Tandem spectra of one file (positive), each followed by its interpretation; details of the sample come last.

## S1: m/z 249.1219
- +++, > 33 %: 249.122 [C13H17N2O3+ precursor]
- ++, 8–33 %: 231.148,231.111 [C13H15N2O2+]
- +, ≤ 8 %: 203.117 [C12H15N2O+],189.101 [C11H13N2O+],205.133 [C12H17N2O+],231.074,214.121,95.049 [C6H7O+],217.096 [C12H13N2O2+],86.096 [C5H12N+],204.102,97.028 [C5H5O2+],91.054 [C7H7+],162.090 [C10H12NO+],175.074 [C11H11O2+],109.064 [C7H9O+],221.128 [C12H17N2O2+],176.107 [C11H14NO+],188.142,81.069 [C6H9+],165.053 [C9H9O3+],164.093,163.085 [C9H11N2O+],120.080 [C8H10N+],232.095 [C13H14NO3+],205.095 [C11H13N2O2+],152.070,186.091,105.069,188.092
Annotation: Ion formula C13H17N2O3+; adduct and structure open. RT 1.6 min.

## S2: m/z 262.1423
- +++, > 33 %: 262.143 [C15H20NO3+ precursor]
- +, ≤ 8 %: 167.069 [C9H11O3+],216.138 [C14H18NO+],244.134,227.090,130.064 [C9H8N+],95.085 [C7H11+],159.067 [C10H9NO+•],181.084 [C10H13O3+],158.059 [C10H8NO+],209.079,174.938,192.949,244.095,121.064 [C8H9O+],96.088,172.111 [C12H14N+],202.085 [C12H12NO2+],97.064 [C6H9O+],216.101 [C13H14NO2+],163.074 [C10H11O2+],244.170,215.965,125.059 [C7H9O2+],197.954,98.059 [C5H8NO+],191.069 [C11H11O3+],99.043 [C5H7O2+],85.028 [C4H5O2+],218.116 [C13H16NO2+],227.054,116.070 [C5H10NO2+],219.111,162.090 [C10H12NO+],176.106 [C11H14NO+],81.069 [C6H9+]
Annotation: Likely formula C15H19NO3 ([M+H]+, ion C15H20NO3+). RT 1.6 min.

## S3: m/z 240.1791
- +++, > 33 %: 195.121 [C8H19O5+],89.059 [C4H9O2+]
- ++, 8–33 %: 133.085
- +, ≤ 8 %: 177.111 [C8H17O4+],107.070 [C4H11O3+],151.096 [C6H15O4+],103.038 [C4H7O3+],182.153
Annotation: [M+NH4]+ of C10H22O5, probably 3,6,9,12-Tetraoxatetradecan-1-ol, CCOCCOCCOCCOCCO. RT 1.6 min.
Structure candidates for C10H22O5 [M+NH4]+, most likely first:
3,6,9,12-Tetraoxatetradecan-1-ol, CCOCCOCCOCCOCCO 0.73
not listed 0.27

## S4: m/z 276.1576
- +++, > 33 %: 276.158 [C16H22NO3+ precursor]
- +, ≤ 8 %: 113.963,258.147 [C16H20NO2+],131.973,216.137 [C14H18NO+],211.930,138.054 [C7H8NO2+],214.158 [C15H20N+],99.043 [C5H7O2+],158.060 [C10H8NO+],83.060,172.111 [C12H14N+],241.105,258.113,230.153 [C15H20NO+],168.064 [C8H10NO3+],232.133 [C14H18NO2+],223.096,241.068,213.074,120.080 [C8H10N+],230.116 [C14H16NO2+],126.054 [C6H8NO2+],140.070 [C7H10NO2+],84.080 [C5H10N+],111.043 [C6H7O2+],146.095 [C10H12N+],186.127 [C13H16N+],142.085 [C7H12NO2+],144.065 [C6H10NO3+],202.105,98.059 [C5H8NO+],188.142 [C13H18N+],86.096 [C5H12N+],223.059,212.143
Annotation: Tentative composition C16H22NO3+. RT 1.6 min.

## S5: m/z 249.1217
- +++, > 33 %: 249.122 [C13H17N2O3+ precursor]
- ++, 8–33 %: 231.148,231.111 [C13H15N2O2+]
- +, ≤ 8 %: 203.117 [C12H15N2O+],205.131 [C12H17N2O+],231.074,189.101 [C11H13N2O+],214.121,120.080 [C8H10N+],188.093,232.094 [C13H14NO3+],176.106 [C11H14NO+],188.142,204.101 [C12H14NO2+],190.121 [C12H16NO+],221.127 [C12H17N2O2+],203.081,217.097,175.074,95.049,205.096,186.090,99.043,216.088,204.084,86.096,110.070,85.028,93.069,151.075,162.090,119.085,136.075,147.080,161.058,138.090
Annotation: Ion formula C13H17N2O3+; adduct and structure open. RT 1.7 min.

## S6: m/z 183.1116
- +++, > 33 %: 141.101 [C7H13N2O+],124.075 [C7H10NO+],183.111 [C9H15N2O2+ precursor]
- ++, 8–33 %: 113.963,165.101 [C9H13N2O+],131.973
- +, ≤ 8 %: 159.968,127.057,141.958,87.026,90.947,81.033,137.059
Annotation: Likely formula C9H14N2O2 ([M+H]+, ion C9H15N2O2+). RT 1.7 min.

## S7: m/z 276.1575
- +++, > 33 %: 276.158 [C16H22NO3+ precursor]
- +, ≤ 8 %: 113.963,258.147 [C16H20NO2+],216.137 [C14H18NO+],131.973,99.044 [C5H7O2+],211.930,214.160,241.106,172.111 [C12H14N+],83.060,241.068,195.064,214.142,223.096,126.054 [C6H8NO2+],258.112,176.106 [C11H14NO+],138.054 [C7H8NO2+],158.059 [C10H8NO+],188.142 [C13H18N+],120.080 [C8H10N+],168.065 [C8H10NO3+],167.069 [C9H11O3+],230.116 [C14H16NO2+],113.059 [C6H9O2+],232.132 [C14H18NO2+],230.153 [C15H20NO+],213.074,259.079,258.169,231.168,86.096 [C5H12N+],110.060 [C6H8NO+],100.075 [C5H10NO+],95.049 [C6H7O+]
Annotation: Tentative composition C16H22NO3+. RT 1.8 min.

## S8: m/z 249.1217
- +++, > 33 %: 249.122 [C13H17N2O3+ precursor]
- ++, 8–33 %: 231.148,231.111 [C13H15N2O2+]
- +, ≤ 8 %: 203.117 [C12H15N2O+],231.074,189.101 [C11H13N2O+],205.132 [C12H17N2O+],216.087,214.121,161.078,203.079 [C11H11N2O2+],120.080 [C8H10N+],188.092,221.127 [C12H17N2O2+],188.143,86.096 [C5H12N+],160.074,204.101,217.096,91.054,119.085,232.095,167.069,111.043,79.054,127.038,176.106,109.064,163.086,147.079,161.094,93.069
Annotation: Ion formula C13H17N2O3+; adduct and structure open. RT 1.8 min.

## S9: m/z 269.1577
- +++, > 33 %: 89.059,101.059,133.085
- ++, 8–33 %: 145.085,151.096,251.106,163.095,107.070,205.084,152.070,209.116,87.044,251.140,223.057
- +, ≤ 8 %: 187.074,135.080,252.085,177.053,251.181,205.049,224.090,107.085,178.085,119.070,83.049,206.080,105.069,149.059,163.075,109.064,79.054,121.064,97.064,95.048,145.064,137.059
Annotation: Formula candidates: C11H25O7+ (60% of fragment height). If right, neutral C11H24O7, [M+H]+. Assuming C11H25O7+: peaks explained: 163.095 C7H15O4+, 151.096 C6H15O4+, 145.085 C7H13O3+, 145.064 C10H9O+, 137.059 C8H9O2+, 135.080 C9H11O+, 133.085 C6H13O3+, 121.064 C8H9O+, 119.070 C5H11O3+, 109.064 C7H9O+, 107.085 C8H11+, 107.070 C4H11O3+, 105.069 C8H9+, 101.059 C5H9O2+, 97.064 C6H9O+, 95.048 C6H7O+, 89.059 C4H9O2+, 87.044 C4H7O2+, 83.049 C5H7O+, 79.054 C6H7+. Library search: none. RT 1.8 min.

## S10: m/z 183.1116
- +++, > 33 %: 141.101 [C7H13N2O+],124.075 [C7H10NO+],183.110 [C9H15N2O2+ precursor]
- ++, 8–33 %: 113.963,165.101 [C9H13N2O+],131.973
- +, ≤ 8 %: 127.057,159.968,87.026,141.958,142.085
Annotation: Likely formula C9H14N2O2 ([M+H]+, ion C9H15N2O2+). RT 1.8 min.

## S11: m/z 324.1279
- +++, > 33 %: 163.060 [C7H7N4O+]
- +, ≤ 8 %: 279.106 [C12H15N4O4+],208.082,117.054,120.080,180.087,99.043,306.099
Annotation: Likely formula C13H17N5O5 ([M+H]+, ion C13H18N5O5+). RT 1.8 min.

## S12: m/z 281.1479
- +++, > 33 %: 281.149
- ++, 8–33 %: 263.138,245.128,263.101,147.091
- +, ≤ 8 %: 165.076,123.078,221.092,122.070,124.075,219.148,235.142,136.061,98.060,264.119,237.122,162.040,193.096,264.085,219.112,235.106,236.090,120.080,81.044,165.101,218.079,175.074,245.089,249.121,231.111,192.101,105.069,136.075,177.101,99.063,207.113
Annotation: Neutral losses: H2O to 263.138, 2 H2O to 245.128, CH2O2 to 235.142, C2H6O to 235.106. Small ions: 165.101 C9H13N2O+, 162.040 C6H4N5O+, 147.091 C9H11N2+, 136.075 C8H10NO+, 136.061 C5H6N5+, 124.075 C7H10NO+, 122.070 C6H8N3+, 120.080 C8H10N+, 105.069 C8H9+, 98.060 C5H8NO+, 81.044 C4H5N2+. Commonly read as 136.061 (protonated adenine), though other structures fit. No formula scored well. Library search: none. RT 1.9 min.

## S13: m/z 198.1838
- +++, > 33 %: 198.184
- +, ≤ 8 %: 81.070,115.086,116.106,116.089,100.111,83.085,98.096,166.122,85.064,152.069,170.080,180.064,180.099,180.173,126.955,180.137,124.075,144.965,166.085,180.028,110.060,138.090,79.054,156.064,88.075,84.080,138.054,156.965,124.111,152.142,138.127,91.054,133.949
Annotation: Likely formula C12H23NO ([M+H]+, ion C12H24NO+). RT 2.0 min.

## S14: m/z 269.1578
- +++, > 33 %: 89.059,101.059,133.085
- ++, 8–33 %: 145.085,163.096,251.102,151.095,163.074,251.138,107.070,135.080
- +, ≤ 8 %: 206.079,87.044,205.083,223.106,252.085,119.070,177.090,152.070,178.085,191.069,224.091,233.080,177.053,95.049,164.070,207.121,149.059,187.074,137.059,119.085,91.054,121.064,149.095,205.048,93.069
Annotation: Formula candidates: C11H25O7+ (63% of fragment height). If right, neutral C11H24O7, [M+H]+. Assuming C11H25O7+: assigned ions: 207.121 C9H19O5+, 163.096 C7H15O4+, 151.095 C6H15O4+, 149.095 C10H13O+, 145.085 C7H13O3+, 137.059 C8H9O2+, 135.080 C9H11O+, 133.085 C6H13O3+, 121.064 C8H9O+, 119.085 C9H11+, 119.070 C5H11O3+, 107.070 C4H11O3+, 101.059 C5H9O2+, 95.049 C6H7O+, 91.054 C7H7+, 89.059 C4H9O2+, 87.044 C4H7O2+. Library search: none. RT 2.0 min.

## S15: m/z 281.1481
- +++, > 33 %: 281.149 [C14H21N2O4+ precursor]
- ++, 8–33 %: 147.091 [C9H11N2+],263.138 [C14H19N2O3+],263.101
- +, ≤ 8 %: 120.080 [C8H10N+],245.127 [C14H17N2O2+],166.085 [C9H12NO2+],235.109,162.040,221.092,136.061,124.075 [C7H10NO+],235.143 [C13H19N2O2+],264.120 [C14H18NO4+],264.085,193.096 [C10H13N2O2+],165.101 [C9H13N2O+],219.148 [C13H19N2O+],175.074 [C11H11O2+],236.091 [C12H14NO4+],246.075,175.086 [C10H11N2O+],88.039 [C3H6NO2+],237.122 [C12H17N2O3+],218.081 [C12H12NO3+],123.079 [C8H11O+],98.060 [C5H8NO+],249.123,192.101 [C11H14NO2+],200.070 [C12H10NO2+],219.113,231.112,208.132 [C12H18NO2+],83.049 [C5H7O+],121.064 [C8H9O+],195.112 [C10H15N2O2+]
Annotation: Tentative composition C14H21N2O4+. RT 2.0 min.

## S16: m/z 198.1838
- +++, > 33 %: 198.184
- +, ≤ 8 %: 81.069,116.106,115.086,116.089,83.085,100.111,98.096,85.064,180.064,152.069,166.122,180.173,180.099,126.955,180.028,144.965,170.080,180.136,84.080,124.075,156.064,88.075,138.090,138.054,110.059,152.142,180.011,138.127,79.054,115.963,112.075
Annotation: Likely formula C12H23NO ([M+H]+, ion C12H24NO+). RT 2.1 min.

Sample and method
Source given for the study: environmental samples
Mass spectrometer: Q Exactive
Preparation in this study: PPL solid-phase extraction of seawater and aerosol samples, methanol elution, LC-MS on Q Exactive.
Extract: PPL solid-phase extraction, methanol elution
Material: seawater dissolved organic matter
Time: bloom 3
Study: IIN - MART2018 Sea Spray Aerosol
Accession: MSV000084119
